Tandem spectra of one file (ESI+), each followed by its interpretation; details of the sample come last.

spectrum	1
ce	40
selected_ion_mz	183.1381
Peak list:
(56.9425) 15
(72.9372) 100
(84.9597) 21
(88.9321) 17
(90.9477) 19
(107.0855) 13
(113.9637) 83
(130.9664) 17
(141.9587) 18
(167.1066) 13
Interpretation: Best ion formula, uncertain: C11H19O2+. The call may need more than this one scan. Much of the strong signal is not assigned to this ion. The spectrum may be mixed. Observed at 5.6 min.

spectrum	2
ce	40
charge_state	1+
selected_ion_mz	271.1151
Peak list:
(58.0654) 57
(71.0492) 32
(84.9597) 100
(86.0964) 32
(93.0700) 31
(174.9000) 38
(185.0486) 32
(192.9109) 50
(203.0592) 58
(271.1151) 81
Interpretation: By mass alone: 93.0700 C7H9+, 86.0964 C5H12N+, 71.0492 C4H7O+, 58.0654 C3H8N+. Commonly read as 86.0964 (leucine or isoleucine immonium), though other structures fit. No formula scored well. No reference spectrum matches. Observed at 5.7 min.

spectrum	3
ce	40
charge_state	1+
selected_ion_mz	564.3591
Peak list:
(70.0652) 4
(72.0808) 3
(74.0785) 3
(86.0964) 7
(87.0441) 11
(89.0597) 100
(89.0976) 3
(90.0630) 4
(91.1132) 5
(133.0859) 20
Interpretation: Likely dodecaethylene glycol, OCCOCCOCCOCCOCCOCCOCCOCCOCCOCCOCCOCCO (C24H50O13, [M+NH4]+). (p = 0.73). Observed at 5.7 min.
Ranked candidates for C24H50O13 [M+NH4]+: dodecaethylene glycol, OCCOCCOCCOCCOCCOCCOCCOCCOCCOCCOCCOCCO (0.73) | none of these (0.27)
Peaks: 133.0859 = C6H13O3+ (*CCOCCOCCO) | 89.0597 = C4H9O2+ (*CCOCCO) | 87.0441 = C4H7O2+

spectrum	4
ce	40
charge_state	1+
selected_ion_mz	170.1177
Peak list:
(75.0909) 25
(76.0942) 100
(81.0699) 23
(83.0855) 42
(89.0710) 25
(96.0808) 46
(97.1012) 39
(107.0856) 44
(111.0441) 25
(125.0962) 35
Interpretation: Composition C9H16NO2+; not identified further. (p = 0.93) The spectrum may be mixed. Observed at 5.6 min.
Ranked candidates for C9H17NO3 [M+H-H2O]+: 8-amino-7-oxononanoic acid, CC(N)C(=O)CCCCCC(=O)O (0.14) | none of these (0.86)
Peaks: 125.0962 = C8H13O+ (CH3NO lost) | 111.0441 = C6H7O2+ (C3H9N lost) | 107.0856 = C8H11+ (CH5NO2 lost) | 97.1012 = C7H13+ (C2H3NO2 lost) | 96.0808 = C6H10N+ (C3H6O2 lost) | 83.0855 = C6H11+ (C3H5NO2 lost) | 81.0699 = C6H9+ (C3H7NO2 lost)

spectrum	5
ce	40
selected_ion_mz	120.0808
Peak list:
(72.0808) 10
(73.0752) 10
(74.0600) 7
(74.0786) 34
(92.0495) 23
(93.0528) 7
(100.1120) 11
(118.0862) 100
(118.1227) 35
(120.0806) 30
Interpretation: By mass alone: 92.0495 C6H6N+. No formula scored well. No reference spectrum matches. The spectrum may be mixed. Observed at 5.6 min.

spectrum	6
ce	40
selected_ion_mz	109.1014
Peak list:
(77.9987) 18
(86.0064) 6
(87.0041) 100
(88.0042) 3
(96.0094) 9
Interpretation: Best ion formula, uncertain: C8H13+. The call may need more than this one scan. Much of the strong signal is not assigned to this ion. The spectrum may be mixed. Observed at 5.6 min.

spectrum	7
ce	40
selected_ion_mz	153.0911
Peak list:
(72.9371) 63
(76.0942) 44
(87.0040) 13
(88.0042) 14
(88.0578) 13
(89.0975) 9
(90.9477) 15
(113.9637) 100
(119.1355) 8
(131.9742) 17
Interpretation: Best ion formula, uncertain: C9H13O2+. This ion alone may not settle the call. Much of the strong signal is not assigned to this ion. The spectrum may be mixed. Observed at 5.6 min.

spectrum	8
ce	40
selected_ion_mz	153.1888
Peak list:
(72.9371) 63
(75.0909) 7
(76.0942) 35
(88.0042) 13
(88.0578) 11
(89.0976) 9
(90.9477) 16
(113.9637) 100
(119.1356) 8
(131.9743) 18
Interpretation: No formula scored well. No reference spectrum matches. The spectrum may be mixed. Observed at 5.6 min.

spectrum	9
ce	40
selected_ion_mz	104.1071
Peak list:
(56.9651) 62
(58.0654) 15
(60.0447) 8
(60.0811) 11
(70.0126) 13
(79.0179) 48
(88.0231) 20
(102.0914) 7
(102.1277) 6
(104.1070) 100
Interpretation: By mass alone: 102.0914 C5H12NO+, 60.0811 C3H10N+, 60.0447 C2H6NO+, 58.0654 C3H8N+. No formula scored well. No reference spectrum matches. The spectrum may be mixed. Observed at 5.6 min.

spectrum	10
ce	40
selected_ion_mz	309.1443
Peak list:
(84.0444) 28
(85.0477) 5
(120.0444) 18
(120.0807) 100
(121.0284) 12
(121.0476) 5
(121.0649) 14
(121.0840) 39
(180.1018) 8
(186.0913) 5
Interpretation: By mass alone: 121.0649 C8H9O+, 120.0807 C8H10N+, 84.0444 C4H6NO+. Commonly read as 120.0807 (phenylalanine immonium), 84.0444 (glutamate or glutamine fragment), though other structures fit. No formula scored well. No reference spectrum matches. Observed at 5.7 min.

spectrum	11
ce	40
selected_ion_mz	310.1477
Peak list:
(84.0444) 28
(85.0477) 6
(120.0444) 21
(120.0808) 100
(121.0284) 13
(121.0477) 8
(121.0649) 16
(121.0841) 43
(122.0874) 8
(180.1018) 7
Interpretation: Ion C15H21N2O5+, likely [M+H]+ of C15H20N2O5; structure open. What was isolated is the M+1 isotope of that ion. (p = 0.91). Observed at 5.7 min.

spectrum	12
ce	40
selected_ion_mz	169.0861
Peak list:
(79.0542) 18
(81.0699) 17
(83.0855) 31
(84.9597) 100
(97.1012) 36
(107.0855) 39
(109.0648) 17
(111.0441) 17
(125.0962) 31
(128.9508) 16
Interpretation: Composition C9H13O3+; not identified further. (p = 0.98). Observed at 5.6 min.
Ranked candidates for C9H12O3 [M+H]+: methylhexahydrophthalic anhydride, CC12CCCCC1C(=O)OC2=O (0.09) | 5-methyl-3a,4,5,6,7,7a-hexahydro-2-benzofuran-1,3-dione, CC1CCC2C(=O)OC(=O)C2C1 (0.05) | 4-methyl-3a,4,5,6,7,7a-hexahydro-2-benzofuran-1,3-dione, CC1CCCC2C(=O)OC(=O)C12 (0.04) | none of these (0.82)
Peaks: 125.0962 = C8H13O+ (CO2 lost) | 111.0441 = C6H7O2+ (C3H6O lost) | 109.0648 = C7H9O+ (C2H4O2 lost) | 107.0855 = C8H11+ (CH2O3 lost) | 97.1012 = C7H13+ (C2O3 lost) | 83.0855 = C6H11+ (C3H2O3 lost) | 81.0699 = C6H9+ (C3H4O3 lost) | 79.0542 = C6H7+ (C3H6O3 lost)

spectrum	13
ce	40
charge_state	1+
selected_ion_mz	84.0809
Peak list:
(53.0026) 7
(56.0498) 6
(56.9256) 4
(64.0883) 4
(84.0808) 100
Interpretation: Best ion formula, uncertain: C5H10N+. Possibly formed in the source. Observed at 5.6 min.

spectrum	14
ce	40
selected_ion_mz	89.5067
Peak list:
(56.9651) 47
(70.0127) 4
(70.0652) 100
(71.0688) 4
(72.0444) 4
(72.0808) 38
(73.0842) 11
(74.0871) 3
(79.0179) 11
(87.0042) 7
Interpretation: No formula scored well. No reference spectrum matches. The spectrum may be mixed. Observed at 5.7 min.

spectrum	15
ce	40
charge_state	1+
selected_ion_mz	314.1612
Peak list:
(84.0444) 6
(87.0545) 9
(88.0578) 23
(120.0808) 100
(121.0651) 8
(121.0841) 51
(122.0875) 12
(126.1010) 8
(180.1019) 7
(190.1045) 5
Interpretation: By mass alone: 121.0651 C8H9O+, 120.0808 C8H10N+, 84.0444 C4H6NO+. Commonly read as 120.0808 (phenylalanine immonium), though other structures fit. No formula scored well. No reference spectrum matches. Observed at 5.7 min.

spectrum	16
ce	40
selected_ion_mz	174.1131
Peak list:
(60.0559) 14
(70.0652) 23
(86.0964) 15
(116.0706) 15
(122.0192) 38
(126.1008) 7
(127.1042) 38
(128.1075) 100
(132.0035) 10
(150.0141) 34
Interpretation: Mass differences fit CH2O2 to 128.1075. By mass alone: 128.1075 C7H14NO+, 116.0706 C5H10NO2+, 86.0964 C5H12N+, 70.0652 C4H8N+. Commonly read as 70.0652 (proline immonium), though other structures fit. No formula scored well. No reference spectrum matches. Observed at 5.6 min.

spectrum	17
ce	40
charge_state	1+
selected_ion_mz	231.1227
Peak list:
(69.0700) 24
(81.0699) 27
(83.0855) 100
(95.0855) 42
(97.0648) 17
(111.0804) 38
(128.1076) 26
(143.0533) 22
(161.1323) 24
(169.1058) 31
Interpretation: Best ion formula, uncertain: C11H19O5+. (p = 0.60). Observed at 5.7 min.
Peaks: 111.0804 = C7H11O+ | 97.0648 = C6H9O+ | 95.0855 = C7H11+ | 83.0855 = C6H11+ | 81.0699 = C6H9+ | 69.0700 = C5H9+

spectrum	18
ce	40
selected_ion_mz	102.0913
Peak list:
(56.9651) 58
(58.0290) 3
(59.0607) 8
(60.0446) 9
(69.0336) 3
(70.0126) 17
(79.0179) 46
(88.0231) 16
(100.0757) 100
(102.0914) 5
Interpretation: Composition C5H12NO+; not identified further. Much of the strong signal is not assigned to this ion. The spectrum may be mixed. Observed at 5.6 min.

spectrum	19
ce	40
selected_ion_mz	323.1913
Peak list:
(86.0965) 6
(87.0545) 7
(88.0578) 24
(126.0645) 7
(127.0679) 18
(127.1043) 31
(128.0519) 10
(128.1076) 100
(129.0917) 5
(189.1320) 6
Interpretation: By mass alone: 86.0965 C5H12N+. No formula scored well. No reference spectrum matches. Observed at 5.7 min.

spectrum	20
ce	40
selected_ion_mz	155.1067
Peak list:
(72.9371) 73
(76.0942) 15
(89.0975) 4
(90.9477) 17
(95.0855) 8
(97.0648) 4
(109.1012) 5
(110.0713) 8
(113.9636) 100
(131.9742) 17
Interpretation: Best ion formula, uncertain: C9H15O2+. The call may need more than this one scan. Much of the strong signal is not assigned to this ion. The spectrum may be mixed. Observed at 5.6 min.

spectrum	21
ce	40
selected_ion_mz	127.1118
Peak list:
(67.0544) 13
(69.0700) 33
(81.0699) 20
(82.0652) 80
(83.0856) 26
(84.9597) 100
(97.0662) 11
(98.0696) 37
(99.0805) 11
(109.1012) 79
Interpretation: Ion C8H15O+, likely [M+H]+ of C8H14O; structure open. The spectrum may be mixed. Observed at 5.7 min.

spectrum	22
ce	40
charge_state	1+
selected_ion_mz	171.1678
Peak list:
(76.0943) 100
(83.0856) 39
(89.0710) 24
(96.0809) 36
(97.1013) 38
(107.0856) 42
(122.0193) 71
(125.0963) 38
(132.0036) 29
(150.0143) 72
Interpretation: No formula scored well. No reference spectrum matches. Observed at 5.6 min.

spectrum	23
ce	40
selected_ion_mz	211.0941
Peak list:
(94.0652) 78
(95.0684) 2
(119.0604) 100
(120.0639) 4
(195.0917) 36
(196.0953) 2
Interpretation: By mass alone: 119.0604 C7H7N2+, 94.0652 C6H8N+. No formula scored well. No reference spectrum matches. Observed at 5.6 min.

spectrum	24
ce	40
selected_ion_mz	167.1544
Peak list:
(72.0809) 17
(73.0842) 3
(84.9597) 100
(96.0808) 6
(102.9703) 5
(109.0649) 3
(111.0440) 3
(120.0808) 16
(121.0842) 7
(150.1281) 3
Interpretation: Best ion formula, uncertain: C10H19N2+. Much of the strong signal is not assigned to this ion. The spectrum may be mixed. Observed at 5.6 min.

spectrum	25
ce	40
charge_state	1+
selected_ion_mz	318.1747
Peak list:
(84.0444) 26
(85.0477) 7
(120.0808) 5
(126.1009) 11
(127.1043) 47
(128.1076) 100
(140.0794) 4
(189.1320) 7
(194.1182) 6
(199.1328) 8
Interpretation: By mass alone: 120.0808 C8H10N+, 84.0444 C4H6NO+. Commonly read as 84.0444 (glutamate or glutamine fragment), though other structures fit. No formula scored well. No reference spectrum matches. Observed at 5.7 min.

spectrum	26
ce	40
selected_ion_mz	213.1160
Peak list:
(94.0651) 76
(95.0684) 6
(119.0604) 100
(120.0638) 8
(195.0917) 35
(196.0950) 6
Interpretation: By mass alone: 94.0651 C6H8N+. No formula scored well. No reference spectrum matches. The spectrum may be mixed. Observed at 5.7 min.

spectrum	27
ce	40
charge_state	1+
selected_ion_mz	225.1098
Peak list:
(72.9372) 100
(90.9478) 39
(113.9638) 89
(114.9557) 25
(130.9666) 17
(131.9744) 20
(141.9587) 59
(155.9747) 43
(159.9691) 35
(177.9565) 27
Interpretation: Best ion formula, uncertain: C10H18NaO4+. The call may need more than this one scan. Much of the strong signal is not assigned to this ion. Observed at 5.6 min.

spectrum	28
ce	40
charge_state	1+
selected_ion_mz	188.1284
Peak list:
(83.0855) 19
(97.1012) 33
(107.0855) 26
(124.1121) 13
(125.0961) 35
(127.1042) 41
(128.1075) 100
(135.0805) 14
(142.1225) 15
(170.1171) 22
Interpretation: Mass differences fit H2O to 170.1171, CH2O2 to 142.1225, C2H4O2 to 128.1075, CH2O2 + H2O to 124.1121. By mass alone: 142.1225 C8H16NO+, 125.0961 C8H13O+, 124.1121 C8H14N+, 97.1012 C7H13+, 83.0855 C6H11+. No formula scored well. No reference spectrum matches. Observed at 5.6 min.

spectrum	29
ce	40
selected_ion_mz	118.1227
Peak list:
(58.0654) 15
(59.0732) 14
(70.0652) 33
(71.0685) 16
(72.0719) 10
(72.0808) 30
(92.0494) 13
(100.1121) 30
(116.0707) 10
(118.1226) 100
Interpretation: Tentatively N,N-Diethylethanolamine, CCN(CC)CCO (C6H15NO, [M+H]+). (p = 0.61) The spectrum may be mixed. Observed at 5.5 min.
Ranked candidates for C6H15NO [M+H]+: N,N-Diethylethanolamine, CCN(CC)CCO (0.61) | none of these (0.39)
Peaks: 118.1226 = precursor | 100.1121 = C6H14N+ (H2O lost) | 72.0808 = C4H10N+ (C2H6O lost) | 70.0652 = C4H8N+ (C2H8O lost) | 58.0654 = C3H8N+ (C3H8O lost)

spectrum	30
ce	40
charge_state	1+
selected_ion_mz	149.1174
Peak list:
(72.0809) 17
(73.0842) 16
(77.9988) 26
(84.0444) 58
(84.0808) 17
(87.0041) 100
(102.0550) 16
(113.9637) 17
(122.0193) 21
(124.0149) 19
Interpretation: By mass alone: 84.0808 C5H10N+, 72.0809 C4H10N+. Commonly read as 84.0808 (lysine or pipecolate immonium), though other structures fit. No formula scored well. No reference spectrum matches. Observed at 5.6 min.

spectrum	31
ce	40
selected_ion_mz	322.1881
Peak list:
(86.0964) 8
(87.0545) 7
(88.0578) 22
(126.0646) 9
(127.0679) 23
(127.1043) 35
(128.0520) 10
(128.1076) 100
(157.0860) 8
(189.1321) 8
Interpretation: By mass alone: 157.0860 C8H13O3+, 86.0964 C5H12N+. No formula scored well. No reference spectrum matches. Observed at 5.7 min.

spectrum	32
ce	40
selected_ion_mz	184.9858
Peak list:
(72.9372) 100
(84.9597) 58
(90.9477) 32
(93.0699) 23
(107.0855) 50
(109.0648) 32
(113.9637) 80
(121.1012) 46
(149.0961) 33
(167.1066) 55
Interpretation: Likely inorganic or metal-containing ion. (p = 0.80) The spectrum may be mixed. Observed at 5.6 min.

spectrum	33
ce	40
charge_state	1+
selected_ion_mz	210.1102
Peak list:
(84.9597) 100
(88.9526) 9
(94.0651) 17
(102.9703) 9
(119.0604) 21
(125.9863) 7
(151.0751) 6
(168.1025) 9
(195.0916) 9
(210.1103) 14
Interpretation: Composition C9H17NNaO3+; not identified further. This ion alone may not settle the call. Much of the strong signal is not assigned to this ion. Observed at 5.6 min.

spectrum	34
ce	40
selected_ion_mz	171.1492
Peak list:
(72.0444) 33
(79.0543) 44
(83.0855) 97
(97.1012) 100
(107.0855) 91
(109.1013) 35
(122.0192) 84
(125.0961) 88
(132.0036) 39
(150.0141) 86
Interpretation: Best ion formula, uncertain: C9H19N2O+. The call may need more than this one scan. (p = 0.67) The spectrum may be mixed. Observed at 5.6 min.
Ranked candidates for C9H18N2O [M+H]+: 3-Cyclohexyl-1,1-dimethylurea, CN(C)C(=O)NC1CCCCC1 (0.12) | none of these (0.88)
Peaks: 125.0961 = C8H13O+ (CH6N2 lost) | 109.1013 = C8H13+ (CH6N2O lost) | 107.0855 = C8H11+ (CH8N2O lost) | 97.1012 = C7H13+ (C2H6N2O lost) | 83.0855 = C6H11+ (C3H8N2O lost) | 79.0543 = C6H7+ (C3H12N2O lost) | 72.0444 = C3H6NO+ (C6H13N lost)

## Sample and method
Source: Caenorhabditis elegans
Sample metadata: treatment: heat shock; method: positive mode; extract: Unfractionated
Title: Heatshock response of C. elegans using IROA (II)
